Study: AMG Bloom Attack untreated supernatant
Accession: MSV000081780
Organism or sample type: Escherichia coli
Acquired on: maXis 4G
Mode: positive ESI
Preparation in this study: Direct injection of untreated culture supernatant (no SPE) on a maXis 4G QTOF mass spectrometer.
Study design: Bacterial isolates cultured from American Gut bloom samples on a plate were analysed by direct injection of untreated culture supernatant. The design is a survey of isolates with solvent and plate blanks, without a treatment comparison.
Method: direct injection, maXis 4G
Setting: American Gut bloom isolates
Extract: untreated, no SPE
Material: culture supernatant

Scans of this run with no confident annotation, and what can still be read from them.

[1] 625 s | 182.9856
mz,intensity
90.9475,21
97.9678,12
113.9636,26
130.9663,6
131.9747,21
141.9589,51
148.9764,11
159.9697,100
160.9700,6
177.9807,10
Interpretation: Reads as inorganic or metal-containing ion.

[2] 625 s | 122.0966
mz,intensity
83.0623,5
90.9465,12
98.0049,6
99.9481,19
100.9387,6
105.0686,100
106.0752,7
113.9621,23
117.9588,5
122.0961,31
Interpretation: Composition C8H12N+; not identified further. This scan alone may not settle the call.

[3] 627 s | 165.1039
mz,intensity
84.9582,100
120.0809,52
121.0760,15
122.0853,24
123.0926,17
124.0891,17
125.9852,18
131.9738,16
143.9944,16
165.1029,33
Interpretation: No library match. No confident formula. Precursor loses C2H2O to 123.0926. Low-mass fragments fit 123.0926 C7H11N2+, 121.0760 C7H9N2+, 120.0809 C8H10N+.

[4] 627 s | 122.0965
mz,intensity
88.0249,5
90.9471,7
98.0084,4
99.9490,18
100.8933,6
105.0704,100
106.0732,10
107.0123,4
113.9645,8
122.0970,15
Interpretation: Composition C8H12N+; not identified further. Likely class: Benzene and substituted derivatives. This scan alone may not settle the call.
Assigned peaks: 122.0970: precursor; 105.0704: C8H9+

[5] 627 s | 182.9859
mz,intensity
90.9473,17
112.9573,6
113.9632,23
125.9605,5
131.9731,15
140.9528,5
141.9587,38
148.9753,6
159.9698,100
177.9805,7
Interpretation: Reads as inorganic or metal-containing ion.

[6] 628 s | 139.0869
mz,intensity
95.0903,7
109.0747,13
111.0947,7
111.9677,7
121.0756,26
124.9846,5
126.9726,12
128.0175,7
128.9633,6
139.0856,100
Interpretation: C7H11N2O+; most likely C7H10N2O as [M+H]+. No structure assigned.

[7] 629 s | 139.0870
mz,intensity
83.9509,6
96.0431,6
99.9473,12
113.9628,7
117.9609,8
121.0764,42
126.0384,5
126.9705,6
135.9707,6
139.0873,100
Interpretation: Best ion formula, uncertain: C7H11N2O+.

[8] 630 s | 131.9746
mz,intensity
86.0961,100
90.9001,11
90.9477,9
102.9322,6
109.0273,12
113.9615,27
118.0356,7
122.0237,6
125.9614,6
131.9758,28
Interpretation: Probably not a sample metabolite as such: iron adduct ion, FeC2H6NO2+. This scan alone may not settle the call.

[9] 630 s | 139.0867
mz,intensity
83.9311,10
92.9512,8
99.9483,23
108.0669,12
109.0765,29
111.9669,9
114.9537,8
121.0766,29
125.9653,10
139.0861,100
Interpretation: C7H11N2O+; most likely C7H10N2O as [M+H]+. No structure assigned.

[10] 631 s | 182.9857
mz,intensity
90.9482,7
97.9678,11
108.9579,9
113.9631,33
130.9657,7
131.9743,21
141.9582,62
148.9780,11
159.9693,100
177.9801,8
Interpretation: Reads as inorganic or metal-containing ion.

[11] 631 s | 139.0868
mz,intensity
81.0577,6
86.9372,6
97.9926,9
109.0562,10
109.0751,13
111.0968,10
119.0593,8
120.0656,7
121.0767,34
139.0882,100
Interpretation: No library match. Candidate ion formulas, none certain: C7H11N2O+ (score 0.79, explains 31%). The first would be C7H10N2O as [M+H]+. If C7H11N2O+: assigned ions: 121.0767 C7H9N2+, 109.0751 C6H9N2+. Precursor loses H2O to 121.0767, CH2O to 109.0751.

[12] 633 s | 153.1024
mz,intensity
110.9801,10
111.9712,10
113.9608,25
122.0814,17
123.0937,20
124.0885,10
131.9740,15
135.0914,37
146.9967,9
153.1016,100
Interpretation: Best ion formula, uncertain: C8H13N2O+.

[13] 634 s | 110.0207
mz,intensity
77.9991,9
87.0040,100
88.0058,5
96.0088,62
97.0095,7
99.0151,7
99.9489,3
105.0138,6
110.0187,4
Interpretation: Probably not a sample metabolite as such: magnesium adduct ion, MgC2H4N3O+. This scan alone may not settle the call.

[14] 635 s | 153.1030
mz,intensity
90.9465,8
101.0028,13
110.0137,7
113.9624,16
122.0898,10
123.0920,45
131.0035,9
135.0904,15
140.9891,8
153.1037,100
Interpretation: C8H13N2O+; most likely C8H12N2O as [M+H]+. No structure assigned.

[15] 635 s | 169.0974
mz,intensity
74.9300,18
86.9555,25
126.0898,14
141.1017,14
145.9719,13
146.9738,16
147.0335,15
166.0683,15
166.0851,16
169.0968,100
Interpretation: C8H13N2O2+; most likely C8H12N2O2 as [M+H]+. No structure assigned. Some main peaks are unassigned, so the spectrum may be mixed.
